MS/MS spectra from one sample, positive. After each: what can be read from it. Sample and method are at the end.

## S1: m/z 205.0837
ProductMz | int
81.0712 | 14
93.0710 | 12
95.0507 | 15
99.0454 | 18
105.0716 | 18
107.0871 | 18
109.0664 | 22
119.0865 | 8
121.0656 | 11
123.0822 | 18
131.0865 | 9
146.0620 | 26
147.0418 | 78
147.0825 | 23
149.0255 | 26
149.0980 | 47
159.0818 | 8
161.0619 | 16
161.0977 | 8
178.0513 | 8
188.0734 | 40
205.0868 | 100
Fragments with one fitting formula: 121.0656 C8H9O+. No formula scored well. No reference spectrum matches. Elutes at 1.4 min.

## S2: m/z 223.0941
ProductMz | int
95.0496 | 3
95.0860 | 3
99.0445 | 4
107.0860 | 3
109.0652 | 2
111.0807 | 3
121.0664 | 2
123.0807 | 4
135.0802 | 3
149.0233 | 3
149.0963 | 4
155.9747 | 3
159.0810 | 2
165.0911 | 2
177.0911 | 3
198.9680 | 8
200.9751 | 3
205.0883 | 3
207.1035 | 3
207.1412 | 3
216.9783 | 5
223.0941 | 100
C10H16NaO4+; most likely C10H16O4 as [M+Na]+. No structure assigned. Elutes at 1.6 min.

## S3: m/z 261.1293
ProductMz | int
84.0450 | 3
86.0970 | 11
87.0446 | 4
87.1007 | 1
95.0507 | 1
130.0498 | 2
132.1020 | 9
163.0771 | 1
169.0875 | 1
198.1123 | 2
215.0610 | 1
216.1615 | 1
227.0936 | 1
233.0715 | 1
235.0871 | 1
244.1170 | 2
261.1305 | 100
Fragments with one fitting formula: 87.0446 C4H7O2+, 86.0970 C5H12N+, 84.0450 C4H6NO+. Commonly read as 86.0970 (leucine or isoleucine immonium), 84.0450 (glutamate or glutamine fragment), though other structures fit. No formula scored well. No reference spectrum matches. Elutes at 1.2 min.

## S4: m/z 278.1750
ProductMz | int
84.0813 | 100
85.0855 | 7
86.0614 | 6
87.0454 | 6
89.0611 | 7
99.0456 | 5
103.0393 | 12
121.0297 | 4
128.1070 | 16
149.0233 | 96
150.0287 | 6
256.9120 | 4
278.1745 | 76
C16H24NO3+; most likely C16H23NO3 as [M+H]+. No structure assigned. Estimated probability 0.85. Elutes at 1.5 min.
Structure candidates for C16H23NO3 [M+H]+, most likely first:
COc1ccc(C2CC(O)CC3CCCCN32)cc1O, p=0.28
OCc1ccc(C2CC(O)CC3CCCCN32)cc1O, p=0.04
not listed, p=0.68
Fragment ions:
84.0813 = C5H10N+ loss of C11H14O3
103.0393 = C4H7O3+ loss of C12H17N
128.1070 = C7H14NO+ loss of C9H10O2
149.0233 = C8H5O3+ loss of C8H19N
278.1745 = precursor

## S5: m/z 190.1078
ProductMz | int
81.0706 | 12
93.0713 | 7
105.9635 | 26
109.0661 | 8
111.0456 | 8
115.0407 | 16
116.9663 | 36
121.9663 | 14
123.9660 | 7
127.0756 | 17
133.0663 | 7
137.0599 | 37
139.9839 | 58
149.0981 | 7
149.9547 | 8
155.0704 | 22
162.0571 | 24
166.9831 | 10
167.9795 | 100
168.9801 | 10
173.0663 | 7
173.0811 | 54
C8H16NO4+; most likely C8H12O4 as [M+NH4]+. No structure assigned. Some main peaks are unassigned, so the spectrum may be mixed. Elutes at 1.3 min.

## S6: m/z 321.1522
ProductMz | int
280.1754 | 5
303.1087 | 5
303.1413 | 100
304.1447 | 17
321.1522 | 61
Neutral losses: H2O to 303.1413. Ranked ion formulas (unconfirmed): C18H25O3S+ (43% of fragment height). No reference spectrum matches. Elutes at 1.4 min.

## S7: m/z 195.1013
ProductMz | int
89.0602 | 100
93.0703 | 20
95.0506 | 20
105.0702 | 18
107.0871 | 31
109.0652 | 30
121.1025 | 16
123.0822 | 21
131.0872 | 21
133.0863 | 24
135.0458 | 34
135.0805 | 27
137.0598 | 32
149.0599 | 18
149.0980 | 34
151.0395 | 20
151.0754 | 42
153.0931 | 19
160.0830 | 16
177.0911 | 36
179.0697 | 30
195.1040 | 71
Neutral losses: H2O to 177.0911, C2H6O to 149.0599, C2H4O2 to 135.0805. Ranked ion formulas (unconfirmed): C11H15O3+ (63% of fragment height). If C11H15O3+: main product ions: 179.0697 C10H11O3+, 177.0911 C11H13O2+, 151.0754 C9H11O2+, 151.0395 C8H7O3+, 149.0599 C9H9O2+, 137.0598 C8H9O2+, 135.0805 C9H11O+, 109.0652 C7H9O+, 105.0702 C8H9+, 93.0703 C7H9+. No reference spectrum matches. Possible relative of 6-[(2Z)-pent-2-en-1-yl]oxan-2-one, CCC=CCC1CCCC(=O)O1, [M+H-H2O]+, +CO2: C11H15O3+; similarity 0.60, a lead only. Elutes at 1.3 min.

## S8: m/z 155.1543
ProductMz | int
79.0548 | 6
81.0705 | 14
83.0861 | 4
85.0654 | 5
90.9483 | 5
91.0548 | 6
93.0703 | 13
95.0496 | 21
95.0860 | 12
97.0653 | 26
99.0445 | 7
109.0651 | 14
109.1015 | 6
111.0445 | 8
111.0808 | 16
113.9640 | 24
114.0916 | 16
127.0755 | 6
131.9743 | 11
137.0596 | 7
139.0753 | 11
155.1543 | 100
Fragments with one fitting formula: 109.1015 C8H13+, 95.0860 C7H11+, 83.0861 C6H11+, 81.0705 C6H9+. No formula scored well. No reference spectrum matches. Elutes at 1.2 min.

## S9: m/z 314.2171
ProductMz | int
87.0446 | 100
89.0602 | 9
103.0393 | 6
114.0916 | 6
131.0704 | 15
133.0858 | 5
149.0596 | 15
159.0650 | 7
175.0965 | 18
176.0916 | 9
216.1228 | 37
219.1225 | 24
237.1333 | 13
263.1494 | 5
Ion formula probably C13H32NO7+. This ion alone may not settle the call. Estimated probability 0.71. Elutes at 1.4 min.
Fragment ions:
87.0446 = C4H7O2+
89.0602 = C4H9O2+
103.0393 = C4H7O3+
114.0916 = C6H12NO+
131.0704 = C6H11O3+ loss of C7H21NO4
149.0596 = C9H9O2+ loss of C4H23NO5
159.0650 = C7H11O4+ loss of C6H21NO3
216.1228 = C10H18NO4+ loss of C3H14O3
219.1225 = C10H19O5+ loss of C3H13NO2
237.1333 = C10H21O6+ loss of C3H11NO

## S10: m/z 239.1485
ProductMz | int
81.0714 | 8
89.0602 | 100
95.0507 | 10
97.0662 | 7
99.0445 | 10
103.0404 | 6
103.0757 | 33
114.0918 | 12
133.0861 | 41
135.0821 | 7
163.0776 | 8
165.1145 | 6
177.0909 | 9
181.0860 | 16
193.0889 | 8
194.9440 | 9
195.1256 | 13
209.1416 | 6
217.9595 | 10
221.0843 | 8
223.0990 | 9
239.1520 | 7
Tentatively pentaethylene glycol, OCCOCCOCCOCCOCCO or a related isomer (C10H22O6, [M+H]+). Estimated probability 0.58. Elutes at 1.4 min.
Structure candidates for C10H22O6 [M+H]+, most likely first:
pentaethylene glycol, OCCOCCOCCOCCOCCO, p=0.43
not listed, p=0.57
Fragment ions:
89.0602 = C4H9O2+ loss of C6H14O4
99.0445 = C5H7O2+ loss of C5H16O4
103.0757 = C5H11O2+ loss of C5H12O4
239.1520 = precursor

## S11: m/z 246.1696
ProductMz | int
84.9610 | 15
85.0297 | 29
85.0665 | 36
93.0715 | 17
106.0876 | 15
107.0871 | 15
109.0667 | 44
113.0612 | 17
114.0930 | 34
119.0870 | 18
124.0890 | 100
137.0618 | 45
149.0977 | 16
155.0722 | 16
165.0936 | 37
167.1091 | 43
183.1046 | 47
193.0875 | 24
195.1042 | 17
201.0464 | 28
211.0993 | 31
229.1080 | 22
Ion formula probably C12H24NO4+. Elutes at 1.4 min.

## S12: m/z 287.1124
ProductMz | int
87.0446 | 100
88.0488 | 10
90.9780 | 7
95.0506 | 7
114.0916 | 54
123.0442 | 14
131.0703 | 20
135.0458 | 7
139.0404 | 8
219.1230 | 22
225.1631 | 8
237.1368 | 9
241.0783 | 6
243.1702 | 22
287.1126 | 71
Ion formula probably C13H19O7+. Estimated probability 0.85. Elutes at 1.3 min.
Fragment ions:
87.0446 = C4H7O2+
123.0442 = C7H7O2+ loss of C6H12O5
131.0703 = C6H11O3+ loss of C7H8O4
287.1126 = precursor

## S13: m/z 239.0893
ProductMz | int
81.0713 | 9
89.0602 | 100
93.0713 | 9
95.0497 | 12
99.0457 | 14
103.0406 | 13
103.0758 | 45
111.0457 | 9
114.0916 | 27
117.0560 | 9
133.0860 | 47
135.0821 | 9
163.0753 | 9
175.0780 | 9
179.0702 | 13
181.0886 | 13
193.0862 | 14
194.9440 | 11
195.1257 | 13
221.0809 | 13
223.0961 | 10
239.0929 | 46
C10H16NaO5+; most likely C10H16O5 as [M+Na]+. No structure assigned. A better scan would help confirm this. Estimated probability 0.87. Elutes at 1.4 min.
Fragment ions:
89.0602 = C4H9O2+ loss of C6H7NaO3
95.0497 = C6H7O+ loss of C4H9NaO4
103.0758 = C5H11O2+ loss of C5H5NaO3
163.0753 = C10H11O2+ loss of H5NaO3
179.0702 = C10H11O3+ loss of H5NaO2

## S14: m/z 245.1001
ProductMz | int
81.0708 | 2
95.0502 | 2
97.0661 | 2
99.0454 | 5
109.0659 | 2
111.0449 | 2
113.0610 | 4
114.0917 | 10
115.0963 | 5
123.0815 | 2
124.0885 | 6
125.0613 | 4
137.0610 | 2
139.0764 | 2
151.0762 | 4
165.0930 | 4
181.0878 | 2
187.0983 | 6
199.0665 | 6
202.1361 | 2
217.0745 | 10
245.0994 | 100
Ion formula probably C9H18NaO6+. This ion alone may not settle the call. Elutes at 1.2 min.

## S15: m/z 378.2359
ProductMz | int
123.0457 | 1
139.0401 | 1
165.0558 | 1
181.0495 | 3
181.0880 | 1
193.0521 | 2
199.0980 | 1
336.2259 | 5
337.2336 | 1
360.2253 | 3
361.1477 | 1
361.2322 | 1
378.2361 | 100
Ion formula probably C18H33N3NaO4+. A better scan would help confirm this. Estimated probability 0.72. Elutes at 1.6 min.
Fragment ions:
139.0401 = C7H7O3+
165.0558 = C9H9O3+
181.0495 = C9H9O4+ loss of C9H24N3Na
181.0880 = C13H11N+•
336.2259 = C16H31N3NaO3+ loss of C2H2O
360.2253 = C18H31N3NaO3+ loss of H2O
378.2361 = precursor

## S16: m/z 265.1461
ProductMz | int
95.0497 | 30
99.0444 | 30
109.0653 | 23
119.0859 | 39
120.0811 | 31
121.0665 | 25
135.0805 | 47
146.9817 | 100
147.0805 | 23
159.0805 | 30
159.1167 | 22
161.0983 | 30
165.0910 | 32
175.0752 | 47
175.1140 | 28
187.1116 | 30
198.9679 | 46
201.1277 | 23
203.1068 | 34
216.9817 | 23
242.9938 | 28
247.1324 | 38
Fragments with one fitting formula: 159.1167 C12H15+, 120.0811 C8H10N+, 119.0859 C9H11+. Commonly read as 120.0811 (phenylalanine immonium), though other structures fit. No formula scored well. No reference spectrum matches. Elutes at 1.5 min.

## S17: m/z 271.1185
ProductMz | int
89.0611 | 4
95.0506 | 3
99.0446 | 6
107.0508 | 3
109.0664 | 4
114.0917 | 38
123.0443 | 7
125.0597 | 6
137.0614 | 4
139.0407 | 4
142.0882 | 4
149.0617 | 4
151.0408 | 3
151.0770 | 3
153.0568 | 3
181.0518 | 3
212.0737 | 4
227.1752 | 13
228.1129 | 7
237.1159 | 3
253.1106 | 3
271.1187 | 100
Neutral losses: HNCO to 228.1129, C6H10O4 to 125.0597, C6H10O5 to 109.0664. Fragments with one fitting formula: 125.0597 C7H9O2+, 123.0443 C7H7O2+, 114.0917 C6H12NO+, 99.0446 C5H7O2+. No formula scored well. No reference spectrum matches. Elutes at 1.6 min.

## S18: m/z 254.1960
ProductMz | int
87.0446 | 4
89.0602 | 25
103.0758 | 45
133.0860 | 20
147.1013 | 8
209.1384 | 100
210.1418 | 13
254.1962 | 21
C11H28NO5+; most likely C11H24O5 as [M+NH4]+. No structure assigned. Estimated probability 0.77. Elutes at 1.4 min.
Structure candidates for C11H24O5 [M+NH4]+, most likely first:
1-[2-[2-(2-ethoxyethoxy)ethoxy]ethoxy]-2-methoxyethane, CCOCCOCCOCCOCCOC, p=0.21
not listed, p=0.79
Fragment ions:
87.0446 = C4H7O2+ loss of C7H21NO3
89.0602 = C4H9O2+ loss of C7H19NO3
103.0758 = C5H11O2+ loss of C6H17NO3
209.1384 = C9H21O5+ loss of C2H7N
254.1962 = precursor

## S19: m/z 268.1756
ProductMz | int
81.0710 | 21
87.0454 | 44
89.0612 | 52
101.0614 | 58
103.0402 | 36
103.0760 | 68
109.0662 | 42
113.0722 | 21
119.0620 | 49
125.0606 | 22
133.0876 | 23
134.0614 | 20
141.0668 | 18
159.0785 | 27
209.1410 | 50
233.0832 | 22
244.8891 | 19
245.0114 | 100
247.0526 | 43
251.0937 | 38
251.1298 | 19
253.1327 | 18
Ion formula probably C11H26NO6+. A better scan would help confirm this. Some main peaks are unassigned, so the spectrum may be mixed. Elutes at 1.4 min.

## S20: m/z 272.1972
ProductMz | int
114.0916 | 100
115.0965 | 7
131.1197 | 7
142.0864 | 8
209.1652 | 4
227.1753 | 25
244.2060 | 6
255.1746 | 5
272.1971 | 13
Neutral losses: CH3NO to 227.1753. Ranked ion formulas (unconfirmed): C13H26N3O3+ (43% of fragment height). The first would be C13H25N3O3 as [M+H]+. If C13H26N3O3+: peaks explained: 227.1753 C12H23N2O2+, 209.1652 C12H21N2O+, 142.0864 C7H12NO2+, 114.0916 C6H12NO+. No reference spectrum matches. Elutes at 1.5 min.

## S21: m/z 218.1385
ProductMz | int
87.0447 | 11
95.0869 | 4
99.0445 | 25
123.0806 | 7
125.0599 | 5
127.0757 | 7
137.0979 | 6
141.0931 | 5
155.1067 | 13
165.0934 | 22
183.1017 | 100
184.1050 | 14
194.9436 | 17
C10H20NO4+; most likely C10H16O4 as [M+NH4]+. No structure assigned. A better scan would help confirm this. Estimated probability 0.92. Elutes at 1.4 min.
Structure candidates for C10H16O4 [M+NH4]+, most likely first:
6,9-dioxo-decanoic acid, CC(=O)CCC(=O)CCCCC(=O)O, p=0.21
not listed, p=0.79
Fragment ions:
87.0447 = C4H7O2+ loss of C6H13NO2
99.0445 = C5H7O2+ loss of C5H13NO2
123.0806 = C8H11O+ loss of C2H9NO3
125.0599 = C7H9O2+ loss of C3H11NO2
127.0757 = C7H11O2+ loss of C3H9NO2
155.1067 = C9H15O2+ loss of CH5NO2
183.1017 = C10H15O3+ loss of H2O + NH3

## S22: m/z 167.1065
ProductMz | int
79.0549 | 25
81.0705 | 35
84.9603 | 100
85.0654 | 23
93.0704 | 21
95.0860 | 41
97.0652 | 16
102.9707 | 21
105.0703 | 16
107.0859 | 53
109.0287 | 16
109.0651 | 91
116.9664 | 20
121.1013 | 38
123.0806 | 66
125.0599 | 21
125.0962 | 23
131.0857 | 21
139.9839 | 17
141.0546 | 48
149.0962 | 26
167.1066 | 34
C10H15O2+; most likely C10H14O2 as [M+H]+. No structure assigned. Estimated probability 0.90. Elutes at 1.5 min.
Fragment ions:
79.0549 = C6H7+ loss of C4H8O2
81.0705 = C6H9+ loss of C4H6O2
85.0654 = C5H9O+ loss of C5H6O
93.0704 = C7H9+ loss of C3H6O2
95.0860 = C7H11+ loss of C3H4O2
97.0652 = C6H9O+ loss of C4H6O
105.0703 = C8H9+ loss of C2H6O2
107.0859 = C8H11+ loss of C2H4O2
109.0287 = C6H5O2+ loss of C4H10
109.0651 = C7H9O+ loss of C3H6O
121.1013 = C9H13+ loss of CH2O2
123.0806 = C8H11O+ loss of C2H4O
125.0599 = C7H9O2+ loss of C3H6
125.0962 = C8H13O+ loss of C2H2O
131.0857 = C10H11+ loss of 2 H2O
149.0962 = C10H13O+ loss of H2O
167.1066 = precursor

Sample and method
Listed for the study as a whole: Homo sapiens, environmental samples
MS platform: Orbitrap (Q-Exactive)
Study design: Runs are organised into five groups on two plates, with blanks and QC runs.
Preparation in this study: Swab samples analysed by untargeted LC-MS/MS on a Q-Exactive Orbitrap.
Run details: material: swab
